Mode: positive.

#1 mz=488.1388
202.0594 26 C10H11NaO3+•
258.0669 5
267.0724 91 C9H15O9+
332.0856 100
ID: Best ion formula, uncertain: C18H27NNaO13+. Another ion of the same compound would help confirm this. (p = 0.66). Elutes at 2.0 min.

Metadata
Species: Euonymus atropurpureus
Acquired on: Orbitrap Fusion
Setting: botanical garden, adult live plants
Material: leaf
Data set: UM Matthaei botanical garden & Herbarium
